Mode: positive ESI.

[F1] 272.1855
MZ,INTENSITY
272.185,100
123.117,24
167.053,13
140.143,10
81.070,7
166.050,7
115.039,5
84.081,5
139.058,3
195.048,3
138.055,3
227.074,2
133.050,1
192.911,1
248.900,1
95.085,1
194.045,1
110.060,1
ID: Ion formula probably C14H26NO4+. (p = 0.58). Retention time: 1.9 min.
Ranked candidates for C14H25NO4 [M+H]+: CC1(C)CC(OC(=O)CCCC(=O)O)CC(C)(C)N1: 0.30 | COC(=O)CCC(=O)OC1CC(C)(C)NC(C)(C)C1: 0.19 | not listed: 0.51
Annotated peaks: 81.070 C6H9+ | 84.081 C5H10N+ | 115.039 C5H7O3+ | 123.117 C9H15+ | 133.050 C5H9O4+ | 138.055 C7H8NO2+ | 140.143 C9H18N+ | 272.185 C14H26NO4+ (precursor)

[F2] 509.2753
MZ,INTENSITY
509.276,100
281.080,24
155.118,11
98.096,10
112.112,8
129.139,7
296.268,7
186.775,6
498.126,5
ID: C28H37N4O5+; most likely C28H36N4O5 as [M+H]+. No structure assigned. This scan alone may not settle the call. (p = 0.91). Retention time: 1.8 min.
Annotated peaks: 98.096 C6H12N+ | 112.112 C7H14N+ | 129.139 C7H17N2+ | 155.118 C8H15N2O+ | 509.276 C28H37N4O5+ (precursor)

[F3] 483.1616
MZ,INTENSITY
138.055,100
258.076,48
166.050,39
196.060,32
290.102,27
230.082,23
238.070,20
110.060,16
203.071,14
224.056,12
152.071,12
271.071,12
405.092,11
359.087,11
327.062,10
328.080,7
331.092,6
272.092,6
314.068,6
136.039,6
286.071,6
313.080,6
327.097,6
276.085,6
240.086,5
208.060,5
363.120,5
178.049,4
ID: Ion formula probably C21H27N2O11+. (p = 0.62). Retention time: 1.7 min.
Annotated peaks: 110.060 C6H8NO+ | 136.039 C7H6NO2+ | 138.055 C7H8NO2+ | 152.071 C8H10NO2+ | 166.050 C8H8NO3+ | 196.060 C9H10NO4+ | 203.071 C12H11O3+ | 208.060 C10H10NO4+ | 224.056 C10H10NO5+ | 230.082 C13H12NO3+ | 240.086 C11H14NO5+ | 258.076 C14H12NO4+ | 271.071 C14H11N2O4+ | 272.092 C15H14NO4+ | 286.071 C15H12NO5+ | 290.102 C15H16NO5+ | 331.092 C16H15N2O6+ | 363.120 C17H19N2O7+ | 405.092 C18H17N2O9+ (C3H10O2 lost)

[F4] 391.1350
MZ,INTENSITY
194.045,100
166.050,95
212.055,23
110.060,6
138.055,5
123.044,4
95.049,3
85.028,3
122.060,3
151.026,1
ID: [M+NH4]+ of C15H19NO10; probably DIMBOA + O-Hex, COc1ccc2c(c1)OC(OC1OC(CO)C(O)C(O)C1O)C(=O)N2O or a near isomer. Class: Organooxygen compounds. (p = 0.90). Retention time: 2.0 min.
Ranked candidates for C15H19NO10 [M+NH4]+: DIMBOA + O-Hex, COc1ccc2c(c1)OC(OC1OC(CO)C(O)C(O)C1O)C(=O)N2O: 0.90 | not listed: 0.10
Annotated peaks: 110.060 C6H8NO+ | 123.044 C7H7O2+ | 138.055 C7H8NO2+ | 166.050 C8H8NO3+ | 194.045 C9H8NO4+ | 212.055 C9H10NO5+

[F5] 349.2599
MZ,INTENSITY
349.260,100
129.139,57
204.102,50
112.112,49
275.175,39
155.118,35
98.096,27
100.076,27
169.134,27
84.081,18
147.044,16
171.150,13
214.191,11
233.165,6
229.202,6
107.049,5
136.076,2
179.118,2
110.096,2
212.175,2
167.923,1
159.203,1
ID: Ion formula probably C19H33N4O2+. (p = 0.61). Retention time: 1.9 min.
Ranked candidates for C19H32N4O2 [M+H]+: 8-(4-hydroxyphenyl)-1,5,9,13-tetrazacycloheptadecan-6-one, OC1=NCCCNCCCCNCCCNC(c2ccc(O)cc2)C1 (in silico): 0.09 | 8-(3-hydroxyphenyl)-1,5,9,13-tetrazacycloheptadecan-6-one, O=C1CC(c2cccc(O)c2)NCCCNCCCCNCCCN1: 0.04 | NCCCNCCCCNCCCNC(=O)C=Cc1ccc(O)cc1 (in silico): 0.03 | not listed: 0.84
Annotated peaks: 84.081 C5H10N+ | 98.096 C6H12N+ | 100.076 C5H10NO+ | 107.049 C7H7O+ | 110.096 C7H12N+ | 112.112 C7H14N+ | 129.139 C7H17N2+ | 136.076 C8H10NO+ | 147.044 C9H7O2+ | 155.118 C8H15N2O+ | 169.134 C9H17N2O+ | 171.150 C9H19N2O+ | 179.118 C10H15N2O+ | 204.102 C12H14NO2+ | 214.191 C11H24N3O+ | 229.202 C11H25N4O+ | 233.165 C14H21N2O+ | 275.175 C16H23N2O2+ (C3H10N2 lost) | 349.260 C19H33N4O2+ (precursor)

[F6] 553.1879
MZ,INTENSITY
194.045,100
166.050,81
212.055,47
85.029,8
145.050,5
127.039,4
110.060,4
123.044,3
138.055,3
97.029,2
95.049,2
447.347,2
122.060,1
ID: [M+NH4]+ of C21H29NO15; a weak lead is DIBOA dihexose, COc1ccc2c(c1)OC(OC1OC(CO)C(O)C(OC3OC(CO)C(O)C(O)C3O)C1O)C(=O)N2O or something close to it. Class: Benzoxazines. (p = 0.53). Retention time: 1.8 min.
Ranked candidates for C21H29NO15 [M+NH4]+: DIBOA dihexose, COc1ccc2c(c1)OC(OC1OC(CO)C(O)C(OC3OC(CO)C(O)C(O)C3O)C1O)C(=O)N2O: 0.26 | COc1ccc2c(c1)OC(OC1OC(CO)C(O)C(O)C1O)C(=O)N2OC1OC(CO)C(O)C(O)C1O: 0.13 | COc1ccc2c(c1)OC(OC1OC(COC3OC(CO)C(O)C(O)C3O)C(O)C(O)C1O)C(=O)N2O (in silico): 0.05 | COc1ccc2c(c1)OC(OC1OC(CO)C(OC3OC(CO)C(O)C(O)C3O)C(O)C1O)C(=O)N2O (in silico): 0.03 | DIMBOA + O-Hex-Hex, COc1ccc2c(c1)OC(OC1OC(CO)C(O)C(O)C1OC1OC(CO)C(O)C(O)C1O)C(=O)N2O (in silico): 0.03 | not listed: 0.50
Annotated peaks: 85.029 C4H5O2+ | 145.050 C6H9O4+ | 166.050 C8H8NO3+ | 194.045 C9H8NO4+ | 212.055 C9H10NO5+

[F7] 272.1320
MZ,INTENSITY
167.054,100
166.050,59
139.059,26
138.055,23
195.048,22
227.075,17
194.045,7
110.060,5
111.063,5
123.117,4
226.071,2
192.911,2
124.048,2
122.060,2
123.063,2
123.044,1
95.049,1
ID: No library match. No formula scored well. Neutral losses: C2H7N to 227.075. By mass alone: 138.055 C7H8NO2+. Retention time: 1.9 min.

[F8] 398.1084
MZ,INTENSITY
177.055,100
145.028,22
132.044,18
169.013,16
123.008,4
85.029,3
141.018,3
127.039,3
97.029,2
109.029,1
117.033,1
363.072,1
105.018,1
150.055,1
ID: C17H20NO10+; most likely C17H19NO10 as [M+H]+. No structure assigned. Class: Organooxygen compounds. This scan alone may not settle the call. (p = 0.92). Retention time: 1.9 min.
Ranked candidates for C17H19NO10 [M+H]+: O=C(O)CC(=O)OCC1OC(OC2C(O)=Nc3ccccc32)C(O)C(O)C1O (in silico): 0.16 | not listed: 0.84
Annotated peaks: 132.044 C8H6NO+ | 145.028 C9H5O2+ | 169.013 C7H5O5+ | 177.055 C10H9O3+

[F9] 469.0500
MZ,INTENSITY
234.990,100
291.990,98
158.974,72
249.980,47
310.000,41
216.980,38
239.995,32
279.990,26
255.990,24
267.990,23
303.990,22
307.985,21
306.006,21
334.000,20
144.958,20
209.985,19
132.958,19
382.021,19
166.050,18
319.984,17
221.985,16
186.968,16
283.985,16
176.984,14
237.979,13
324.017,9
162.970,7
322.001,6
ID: Reads as iron adduct ion (FeC12H21N4O12+). (p = 0.74). Retention time: 2.0 min.

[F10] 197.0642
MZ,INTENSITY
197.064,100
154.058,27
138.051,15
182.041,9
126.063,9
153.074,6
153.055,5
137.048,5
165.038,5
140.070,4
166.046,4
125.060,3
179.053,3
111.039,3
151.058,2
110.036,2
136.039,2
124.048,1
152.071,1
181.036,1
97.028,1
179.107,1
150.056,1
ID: The ion is C9H10NO4+. What was isolated is the M+1 isotope of that ion. Retention time: 2.0 min.

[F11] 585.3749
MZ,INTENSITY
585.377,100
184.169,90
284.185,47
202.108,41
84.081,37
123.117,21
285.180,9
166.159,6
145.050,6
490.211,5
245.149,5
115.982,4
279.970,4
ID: C30H53N2O9+; most likely C30H52N2O9 as [M+H]+. No structure assigned. This scan alone may not settle the call. (p = 0.73). Retention time: 1.7 min.
Ranked candidates for C30H52N2O9 [M+H]+: CC1(C)CC(O)CC(C)(C)N1CCOC(=O)CCC(=O)OC1CC(C)(C)N(CCOC(=O)CCC(=O)O)C(C)(C)C1 (in silico): 0.12 | not listed: 0.88
Annotated peaks: 84.081 C5H10N+ | 123.117 C9H15+ | 145.050 C6H9O4+ | 166.159 C11H20N+ | 184.169 C11H22NO+ | 202.108 C9H16NO4+ | 245.149 C11H21N2O4+ | 284.185 C15H26NO4+ | 285.180 C14H25N2O4+ | 585.377 C30H53N2O9+ (precursor)

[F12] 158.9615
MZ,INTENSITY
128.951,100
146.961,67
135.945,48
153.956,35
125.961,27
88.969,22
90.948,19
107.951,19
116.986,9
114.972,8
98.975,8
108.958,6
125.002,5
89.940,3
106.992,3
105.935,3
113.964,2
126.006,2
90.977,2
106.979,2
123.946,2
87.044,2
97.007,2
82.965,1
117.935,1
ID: Likely inorganic or metal-containing ion. (p = 0.80). Retention time: 1.8 min.

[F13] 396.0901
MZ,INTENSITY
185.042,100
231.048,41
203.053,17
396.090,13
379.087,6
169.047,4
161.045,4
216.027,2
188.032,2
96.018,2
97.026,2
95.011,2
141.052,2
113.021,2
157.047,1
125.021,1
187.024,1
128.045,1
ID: [M+Na]+ of C15H19NO10; probably DIMBOA + O-Hex, COc1ccc2c(c1)OC(OC1OC(CO)C(O)C(O)C1O)C(=O)N2O or a near isomer. (p = 0.86). Retention time: 2.0 min.
Ranked candidates for C15H19NO10 [M+Na]+: DIMBOA + O-Hex, COc1ccc2c(c1)OC(OC1OC(CO)C(O)C(O)C1O)C(=O)N2O: 0.86 | not listed: 0.14
Annotated peaks: 185.042 C6H10NaO5+ | 203.053 C6H12NaO6+ | 231.048 C7H12NaO7+ | 396.090 C15H19NNaO10+ (precursor)

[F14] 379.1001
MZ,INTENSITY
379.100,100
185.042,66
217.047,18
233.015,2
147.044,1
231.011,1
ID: [M+Na]+ of C16H20O9; probably Feruloyl Hexoside, COc1cc(C=CC(=O)OC2OC(CO)C(O)C(O)C2O)ccc1O or a near isomer. (p = 0.81). Retention time: 1.9 min.
Ranked candidates for C16H20O9 [M+Na]+: Feruloyl Hexoside, COc1cc(C=CC(=O)OC2OC(CO)C(O)C(O)C2O)ccc1O: 0.27 | COc1cc(C=CC(=O)O)ccc1OC1OC(CO)C(O)C(O)C1O: 0.21 | COc1ccc(C=CC(=O)OC2OC(CO)C(O)C(O)C2O)cc1O: 0.03 | not listed: 0.49
Annotated peaks: 185.042 C6H10NaO5+ | 217.047 C10H10NaO4+ | 379.100 C16H20NaO9+ (precursor)

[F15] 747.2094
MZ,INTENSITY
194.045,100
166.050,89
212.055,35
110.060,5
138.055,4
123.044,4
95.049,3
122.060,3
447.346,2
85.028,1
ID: Ion formula probably C30H39N2O20+. Class: Organooxygen compounds. (p = 0.88). Retention time: 2.0 min.
Ranked candidates for C15H19NO10 [2M+H]+: DIMBOA + O-Hex, COc1ccc2c(c1)OC(OC1OC(CO)C(O)C(O)C1O)C(=O)N2O: 0.30 | not listed: 0.70
Annotated peaks: 110.060 C6H8NO+ | 138.055 C7H8NO2+ | 166.050 C8H8NO3+ | 194.045 C9H8NO4+ | 212.055 C9H10NO5+

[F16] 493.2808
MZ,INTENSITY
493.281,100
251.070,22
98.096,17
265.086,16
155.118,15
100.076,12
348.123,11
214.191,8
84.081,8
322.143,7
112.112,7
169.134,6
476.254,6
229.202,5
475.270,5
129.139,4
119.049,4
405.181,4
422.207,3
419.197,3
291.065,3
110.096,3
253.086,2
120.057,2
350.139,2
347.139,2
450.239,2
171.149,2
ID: [M+H]+ of C28H36N4O4; a weak lead is O=C1C2c3cc(ccc3OC2c2ccc(O)cc2)C2CC(O)=NCCCN1CCCCNCCCN2 or something close to it. (p = 0.50). Retention time: 2.0 min.
Ranked candidates for C28H36N4O4 [M+H]+: O=C1C2c3cc(ccc3OC2c2ccc(O)cc2)C2CC(O)=NCCCN1CCCCNCCCN2: 0.28 | O=C1CC2NCCCNCCCCN(CCCN1)C(=O)C=Cc1ccc(O)c(c1)Oc1ccc2cc1: 0.17 | O=C1CC2NCCCCNCCCN(CCCN1)C(=O)C1c3cc2ccc3OC1c1ccc(O)cc1: 0.05 | O=C1CC2NCCCNCCCCN(CCCN1)C(=O)C1c3c(cccc32)OC1c1ccc(O)cc1: 0.04 | not listed: 0.46
Annotated peaks: 84.081 C5H10N+ | 98.096 C6H12N+ | 100.076 C5H10NO+ | 110.096 C7H12N+ | 112.112 C7H14N+ | 119.049 C8H7O+ | 120.057 C8H8O+• | 129.139 C7H17N2+ | 155.118 C8H15N2O+ | 169.134 C9H17N2O+ | 171.149 C9H19N2O+ | 214.191 C11H24N3O+ | 229.202 C11H25N4O+ | 251.070 C16H11O3+ | 253.086 C16H13O3+ | 265.086 C17H13O3+ | 291.065 C18H11O4+ | 322.143 C20H20NO3+ | 347.139 C21H19N2O3+ | 348.123 C21H18NO4+ | 350.139 C21H20NO4+ | 405.181 C24H25N2O4+ (C4H12N2 lost) | 419.197 C25H27N2O4+ (C3H10N2 lost) | 422.207 C24H28N3O4+ (C4H9N lost) | 450.239 C26H32N3O4+ (C2H5N lost) | 475.270 C28H35N4O3+ (H2O lost) | 476.254 C28H34N3O4+ (NH3 lost) | 493.281 C28H37N4O4+ (precursor)

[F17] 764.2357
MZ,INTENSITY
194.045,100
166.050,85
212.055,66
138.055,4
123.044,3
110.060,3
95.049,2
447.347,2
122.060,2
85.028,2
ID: [2M+NH4]+ of C15H19NO10; a weak lead is DIMBOA + O-Hex, COc1ccc2c(c1)OC(OC1OC(CO)C(O)C(O)C1O)C(=O)N2O or something close to it. Another ion of the same compound would help confirm this. (p = 0.54). Retention time: 2.0 min.
Annotated peaks: 166.050 C8H8NO3+ | 194.045 C9H8NO4+ | 212.055 C9H10NO5+

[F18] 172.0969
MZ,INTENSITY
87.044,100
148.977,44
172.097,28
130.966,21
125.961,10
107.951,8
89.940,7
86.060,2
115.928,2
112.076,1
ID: The ion is C8H14NO3+. This scan alone may not settle the call. (p = 0.97). Retention time: 1.8 min.
Annotated peaks: 87.044 C4H7O2+ (C4H7NO lost) | 172.097 C8H14NO3+ (precursor)

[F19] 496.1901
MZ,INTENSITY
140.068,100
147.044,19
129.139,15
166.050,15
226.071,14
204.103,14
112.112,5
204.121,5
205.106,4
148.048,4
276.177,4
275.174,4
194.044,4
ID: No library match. No formula scored well. By mass alone: 129.139 C7H17N2+, 112.112 C7H14N+. Retention time: 1.9 min.

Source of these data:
Sample origin: Zea mays
Acquired on: Q-Exactive
Preparation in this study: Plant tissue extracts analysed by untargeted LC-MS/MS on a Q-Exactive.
Material: root
Time: time point T3
Treatment: uninoculated control
Project: Corn Time Laps II
Accession: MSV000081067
